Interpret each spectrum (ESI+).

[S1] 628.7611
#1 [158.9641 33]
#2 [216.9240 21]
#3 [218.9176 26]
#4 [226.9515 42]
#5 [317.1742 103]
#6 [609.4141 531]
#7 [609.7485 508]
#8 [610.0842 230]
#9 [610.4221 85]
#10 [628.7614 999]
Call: Likely inorganic or metal-containing ion. A better scan would help confirm this. (p = 0.77). Elutes at 10.6 min.

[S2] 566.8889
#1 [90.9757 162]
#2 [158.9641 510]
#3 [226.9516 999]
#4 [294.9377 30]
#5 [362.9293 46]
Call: Likely inorganic or metal-containing ion. (p = 0.80). Elutes at 11.0 min.

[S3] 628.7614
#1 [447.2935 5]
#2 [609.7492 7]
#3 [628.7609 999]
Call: Likely inorganic or metal-containing ion. A better scan would help confirm this. (p = 0.77). Elutes at 10.7 min.

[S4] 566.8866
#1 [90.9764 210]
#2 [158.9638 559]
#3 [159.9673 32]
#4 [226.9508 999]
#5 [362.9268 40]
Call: Likely inorganic or metal-containing ion. (p = 0.80). Elutes at 11.1 min.

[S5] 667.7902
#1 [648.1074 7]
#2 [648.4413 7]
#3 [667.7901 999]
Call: Likely inorganic or metal-containing ion. A better scan would help confirm this. (p = 0.73). Elutes at 11.2 min.

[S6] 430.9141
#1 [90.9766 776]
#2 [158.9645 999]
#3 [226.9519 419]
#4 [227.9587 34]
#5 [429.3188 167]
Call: Likely inorganic or metal-containing ion. (p = 0.80). Elutes at 11.0 min.

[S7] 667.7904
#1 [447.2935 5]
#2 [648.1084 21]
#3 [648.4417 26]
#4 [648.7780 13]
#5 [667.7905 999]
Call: Likely inorganic or metal-containing ion. A better scan would help confirm this. (p = 0.69). Elutes at 11.2 min.

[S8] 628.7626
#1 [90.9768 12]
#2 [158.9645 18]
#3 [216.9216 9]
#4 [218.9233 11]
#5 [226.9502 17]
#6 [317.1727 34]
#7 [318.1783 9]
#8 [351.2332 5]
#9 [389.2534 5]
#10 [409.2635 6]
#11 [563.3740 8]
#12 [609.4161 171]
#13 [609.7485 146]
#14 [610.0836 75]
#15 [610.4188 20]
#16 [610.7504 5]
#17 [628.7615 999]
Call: Likely inorganic or metal-containing ion. A better scan would help confirm this. (p = 0.78). Elutes at 10.6 min.

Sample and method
Species: Homo sapiens
MS platform: impact
Study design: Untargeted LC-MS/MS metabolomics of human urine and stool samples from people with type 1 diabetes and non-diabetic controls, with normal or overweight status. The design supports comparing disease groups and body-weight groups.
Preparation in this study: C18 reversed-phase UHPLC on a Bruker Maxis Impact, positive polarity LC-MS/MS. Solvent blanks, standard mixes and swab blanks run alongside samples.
Run details: method: C18 RP-UHPLC, positive mode, Bruker Maxis Impact
Study: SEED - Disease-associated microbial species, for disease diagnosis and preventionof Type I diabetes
Keywords: SEED Grants, GNPS, Metabolomics, Type 1 Diabetes
MassIVE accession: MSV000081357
